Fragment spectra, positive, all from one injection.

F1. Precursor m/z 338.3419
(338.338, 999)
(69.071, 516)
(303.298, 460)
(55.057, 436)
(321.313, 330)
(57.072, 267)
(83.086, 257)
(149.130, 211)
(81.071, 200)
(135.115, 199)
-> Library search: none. Formula: undetermined. By mass alone: 83.086 C6H11+, 81.071 C6H9+, 69.071 C5H9+. It comes off at 34.6 min.

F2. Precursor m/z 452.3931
(239.150, 999) "C10H23O6+"
(89.060, 278)
(133.087, 255)
(195.124, 124) "C8H19O5+"
(151.095, 73)
(177.109, 59)
(149.027, 36)
-> [M+NH4]+ of C24H50O6; probably CCCCCCCCCCCCCCOCCOCCOCCOCCOCCO or a near isomer. Estimated probability 0.74. It comes off at 34.0 min.
Structure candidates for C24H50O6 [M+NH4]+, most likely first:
- CCCCCCCCCCCCCCOCCOCCOCCOCCOCCO 0.74
- something else 0.26

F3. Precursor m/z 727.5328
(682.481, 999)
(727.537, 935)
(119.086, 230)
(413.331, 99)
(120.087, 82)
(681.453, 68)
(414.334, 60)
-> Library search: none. Formula: undetermined. Mass differences fit C2H7N to 682.481. By mass alone: 119.086 C9H11+. It comes off at 34.7 min.

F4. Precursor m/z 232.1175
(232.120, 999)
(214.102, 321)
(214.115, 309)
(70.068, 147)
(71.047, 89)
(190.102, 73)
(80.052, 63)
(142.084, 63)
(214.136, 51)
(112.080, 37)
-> Best ion formula, uncertain: C10H18NO5+. This spectrum alone may not be enough to confirm it. It comes off at 34.8 min.

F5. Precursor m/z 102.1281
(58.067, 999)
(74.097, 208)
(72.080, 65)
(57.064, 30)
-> The ion is C6H16N+. A better scan would help confirm this. Some main peaks are unassigned, so the spectrum may be mixed. It comes off at 34.8 min.

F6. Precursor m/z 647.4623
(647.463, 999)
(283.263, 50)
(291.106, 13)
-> Best ion formula, uncertain: C42H64O3P+. A better scan would help confirm this. It comes off at 35.9 min.

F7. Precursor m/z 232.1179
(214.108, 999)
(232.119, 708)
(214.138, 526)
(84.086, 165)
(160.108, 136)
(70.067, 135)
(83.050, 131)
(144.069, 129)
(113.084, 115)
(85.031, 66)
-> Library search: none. Formula: undetermined. Mass differences fit H2O to 214.108, C6H10O5 to 70.067. By mass alone: 83.050 C5H7O+. It comes off at 34.9 min.

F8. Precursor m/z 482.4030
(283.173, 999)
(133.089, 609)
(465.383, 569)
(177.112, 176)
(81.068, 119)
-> Best ion formula, uncertain: C25H56NO7+. This spectrum alone may not be enough to confirm it. It comes off at 34.5 min.

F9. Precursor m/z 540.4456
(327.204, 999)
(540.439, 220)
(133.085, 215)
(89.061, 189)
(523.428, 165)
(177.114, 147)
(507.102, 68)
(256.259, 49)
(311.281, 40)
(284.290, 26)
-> The ion is C28H62NO8+. A better scan would help confirm this. It comes off at 34.0 min.

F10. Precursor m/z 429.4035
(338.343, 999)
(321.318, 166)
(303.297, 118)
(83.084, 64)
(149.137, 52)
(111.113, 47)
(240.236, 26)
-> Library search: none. Ranked ion formulas (unconfirmed): C25H53N2O3+, score 0.27. Mass differences fit C3H9NO2 to 338.343. It comes off at 34.4 min.

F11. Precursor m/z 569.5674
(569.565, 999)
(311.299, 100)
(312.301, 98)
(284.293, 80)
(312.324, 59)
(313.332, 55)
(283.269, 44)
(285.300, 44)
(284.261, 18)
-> The ion is C36H74NO3+. What was isolated is the M+1 isotope of that ion. It comes off at 36.0 min.

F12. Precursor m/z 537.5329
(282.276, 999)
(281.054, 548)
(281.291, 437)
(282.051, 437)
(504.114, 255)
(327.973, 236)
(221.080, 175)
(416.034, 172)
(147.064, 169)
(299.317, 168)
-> Best ion formula, uncertain: C34H69N2O2+. A better scan would help confirm this. Some main peaks are unassigned, so the spectrum may be mixed. It comes off at 36.0 min.

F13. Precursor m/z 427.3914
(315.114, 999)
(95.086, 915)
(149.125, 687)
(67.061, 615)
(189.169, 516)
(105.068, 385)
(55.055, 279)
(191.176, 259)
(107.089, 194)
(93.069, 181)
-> Best ion formula, uncertain: C30H51O+. It comes off at 35.5 min.

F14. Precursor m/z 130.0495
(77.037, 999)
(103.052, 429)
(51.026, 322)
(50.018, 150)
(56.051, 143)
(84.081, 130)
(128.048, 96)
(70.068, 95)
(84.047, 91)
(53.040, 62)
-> The ion is C5H8NO3+. Some main peaks are unassigned, so the spectrum may be mixed. It comes off at 34.7 min.

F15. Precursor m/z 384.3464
(338.340, 999) "C22H44NO+"
(303.304, 273) "C22H39+"
(321.314, 198) "C22H41O+"
(83.087, 103) "C6H11+"
(55.057, 92)
(97.101, 90) "C7H13+"
(57.073, 89)
(69.074, 85)
(321.325, 79)
(121.099, 76)
-> Ion C23H46NO3+, likely [M+H]+ of C23H45NO3; structure open. A better scan would help confirm this. Estimated probability 0.89. It comes off at 34.4 min.
Structure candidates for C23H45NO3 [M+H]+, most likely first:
- 23-amino-23-oxotricosanoic acid, NC(=O)CCCCCCCCCCCCCCCCCCCCCC(=O)O 0.12
- something else 0.88

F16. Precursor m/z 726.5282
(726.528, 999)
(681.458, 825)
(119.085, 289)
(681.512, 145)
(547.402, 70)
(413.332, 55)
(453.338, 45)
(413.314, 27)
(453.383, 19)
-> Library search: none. Ranked ion formulas (unconfirmed): C44H72NO7+, score 0.26. Mass differences fit CH3NO to 681.512. By mass alone: 119.085 C9H11+. It comes off at 34.7 min.

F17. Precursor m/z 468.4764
(468.479, 999) "C30H62NO2+ (precursor)"
(212.239, 567) "C14H30N+"
(230.251, 327)
(283.265, 223) "C18H35O2+"
(283.252, 153)
(451.361, 70)
(81.066, 52)
(230.234, 50)
(89.054, 31)
-> Ion C30H62NO2+, likely [M+H]+ of C30H61NO2; structure open. Class: Fatty Acyls. Estimated probability 0.79. It comes off at 34.2 min.

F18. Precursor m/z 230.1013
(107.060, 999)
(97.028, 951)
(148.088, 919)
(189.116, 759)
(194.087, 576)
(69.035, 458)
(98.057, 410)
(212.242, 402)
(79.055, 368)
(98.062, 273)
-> Best ion formula, uncertain: C10H16NO5+. This spectrum alone may not be enough to confirm it. It comes off at 36.0 min.

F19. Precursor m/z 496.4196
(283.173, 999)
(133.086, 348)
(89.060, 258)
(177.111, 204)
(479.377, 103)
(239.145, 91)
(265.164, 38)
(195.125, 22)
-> Best ion formula, uncertain: C26H58NO7+. This spectrum alone may not be enough to confirm it. It comes off at 34.1 min.

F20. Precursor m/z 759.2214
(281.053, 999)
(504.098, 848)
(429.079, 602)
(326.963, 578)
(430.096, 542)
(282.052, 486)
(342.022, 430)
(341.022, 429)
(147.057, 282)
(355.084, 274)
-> Likely siloxane background ion. A better scan would help confirm this. Estimated probability 0.93. It comes off at 34.8 min.

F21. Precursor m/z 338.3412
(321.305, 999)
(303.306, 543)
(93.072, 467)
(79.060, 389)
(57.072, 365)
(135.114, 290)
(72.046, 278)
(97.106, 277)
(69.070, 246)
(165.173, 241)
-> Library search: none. Formula: undetermined. Mass differences fit H2O + NH3 to 303.306. By mass alone: 69.070 C5H9+. It comes off at 34.4 min.

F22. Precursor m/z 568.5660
(568.565, 999) "C36H74NO3+ (precursor)"
(311.299, 174)
(284.295, 161) "C18H38NO+"
(312.326, 73) "C20H42NO+"
(283.267, 48)
(302.298, 34) "C22H38+•"
(283.252, 27)
(523.425, 18)
(300.289, 18) "C18H38NO2+"
(256.251, 10)
-> The ion is C36H74NO3+. Estimated probability 0.99. It comes off at 35.9 min.

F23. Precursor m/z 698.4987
(681.472, 999) "C42H65O7+"
(119.085, 408) "C9H11+"
(453.364, 126)
(425.325, 122) "C25H45O5+"
(91.052, 56)
(199.107, 56)
(551.504, 46)
-> Best ion formula, uncertain: C42H68NO7+. Estimated probability 0.58. It comes off at 34.6 min.
Structure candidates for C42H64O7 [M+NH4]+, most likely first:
- CCCCCCCCCCCCCCCCCC(=O)OCC(O)C1OC(c2ccc(C)c(C)c2)OC2COC(c3ccc(C)c(C)c3)OC21 0.13
- something else 0.87

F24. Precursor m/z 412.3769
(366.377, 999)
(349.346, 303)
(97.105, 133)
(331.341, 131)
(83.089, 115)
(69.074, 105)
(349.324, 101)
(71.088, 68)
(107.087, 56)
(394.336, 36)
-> Best ion formula, uncertain: C25H50NO3+. A better scan would help confirm this. It comes off at 35.6 min.

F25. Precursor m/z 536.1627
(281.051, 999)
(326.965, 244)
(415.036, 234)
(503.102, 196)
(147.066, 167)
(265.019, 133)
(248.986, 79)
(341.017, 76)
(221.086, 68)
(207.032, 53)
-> Likely siloxane background ion. Estimated probability 0.95. It comes off at 36.1 min.

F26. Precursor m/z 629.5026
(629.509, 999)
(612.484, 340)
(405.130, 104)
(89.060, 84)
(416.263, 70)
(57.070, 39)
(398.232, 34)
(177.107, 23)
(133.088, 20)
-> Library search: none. Formula: undetermined. By mass alone: 89.060 C4H9O2+, 57.070 C4H9+. Possible markers: 89.060 (polyethylene glycol unit). It comes off at 34.2 min.

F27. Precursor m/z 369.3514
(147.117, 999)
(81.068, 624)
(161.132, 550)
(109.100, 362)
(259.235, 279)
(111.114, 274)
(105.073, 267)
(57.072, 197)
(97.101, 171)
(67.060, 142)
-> The ion is C27H45+. It comes off at 36.0 min.

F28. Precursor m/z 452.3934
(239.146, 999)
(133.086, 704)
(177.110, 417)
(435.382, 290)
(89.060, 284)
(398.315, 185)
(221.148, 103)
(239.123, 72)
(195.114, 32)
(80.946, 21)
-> The ion is C24H54NO6+. A better scan would help confirm this. Some main peaks are unassigned, so the spectrum may be mixed. It comes off at 34.1 min.

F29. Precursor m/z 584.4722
(371.231, 999) "C16H35O9+"
(133.087, 384) "C6H13O3+"
(177.118, 212)
(371.205, 180)
(567.445, 121) "C30H63O9+"
(89.059, 116)
(177.105, 58)
(254.227, 46)
-> Ion C30H66NO9+, likely [M+NH4]+ of C30H62O9; structure open. Estimated probability 0.78. It comes off at 34.0 min.
Structure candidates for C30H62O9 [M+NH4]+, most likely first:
- CCCCCCCCCCCCCCOCCOCCOCCOCCOCCOCCOCCOCCO 0.43
- CCCCCCCCCCCCC(C)OCCOCCOCCOCCOCCOCCOCCOCCO (in silico) 0.05
- something else 0.52

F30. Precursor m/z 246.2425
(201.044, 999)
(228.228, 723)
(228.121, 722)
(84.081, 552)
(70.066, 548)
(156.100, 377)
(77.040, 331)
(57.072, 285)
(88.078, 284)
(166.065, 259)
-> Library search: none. Formula: undetermined. It comes off at 34.8 min.

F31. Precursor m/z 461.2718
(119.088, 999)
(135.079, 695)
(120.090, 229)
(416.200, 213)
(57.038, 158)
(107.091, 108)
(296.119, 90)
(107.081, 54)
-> Best ion formula, uncertain: C22H38N4NaO5+. This spectrum alone may not be enough to confirm it. It comes off at 34.8 min.

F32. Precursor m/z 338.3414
(338.342, 999) "C22H44NO+ (precursor)"
(321.314, 519) "C22H41O+"
(303.305, 457) "C22H39+"
(69.070, 262) "C5H9+"
(97.100, 226) "C7H13+"
(135.116, 220) "C10H15+"
(55.058, 205)
(83.085, 196) "C6H11+"
(121.098, 169)
(149.128, 162)
-> Tentatively the lipid FA 22:1 amide (C22H43NO, [M+H]+). Estimated probability 0.68. It comes off at 34.5 min.

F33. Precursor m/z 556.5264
(311.293, 999) "C20H39O2+"
(283.261, 108)
(89.055, 75)
(95.092, 39)
-> Best ion formula, uncertain: C34H70NO4+. A better scan would help confirm this. Estimated probability 0.78. It comes off at 35.1 min.
Structure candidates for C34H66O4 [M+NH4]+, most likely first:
- 3-tetradecanoyloxybutyl hexadecanoate, CCCCCCCCCCCCCCCC(=O)OCCC(C)OC(=O)CCCCCCCCCCCCC 0.06
- 1-dodecanoyloxydecyl dodecanoate, CCCCCCCCCCCC(=O)OC(CCCCCCCCC)OC(=O)CCCCCCCCCCC 0.03
- 1-O-pentadecan-7-yl 4-O-pentadecan-8-yl butanedioate, CCCCCCCCC(CCCCCC)OC(=O)CCC(=O)OC(CCCCCCC)CCCCCCC 0.03
- something else 0.88

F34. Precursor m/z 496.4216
(283.175, 999) "C12H27O7+"
(89.059, 415)
(496.422, 319) "C26H58NO7+ (precursor)"
(177.110, 232)
(133.087, 143)
(479.377, 82)
(80.951, 50)
(479.401, 27)
-> Ion C26H58NO7+, likely [M+NH4]+ of C26H54O7; structure open. Estimated probability 0.90. It comes off at 34.1 min.
Structure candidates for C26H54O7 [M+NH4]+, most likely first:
- 3,6,9,12,15,18-Hexaoxadotriacontan-1-ol, CCCCCCCCCCCCCCOCCOCCOCCOCCOCCOCCO 0.30
- CCCCCCCCCCCCC(C)OCCOCCOCCOCCOCCOCCO (in silico) 0.07
- something else 0.63

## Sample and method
Source given for the study: vinegar
Mass spectrometer: Agilent 5977B,  TripleTOF5600
Material: commercial vinegar
Data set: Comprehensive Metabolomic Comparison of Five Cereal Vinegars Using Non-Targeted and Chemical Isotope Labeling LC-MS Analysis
Keywords: GC-MS, LC-MS
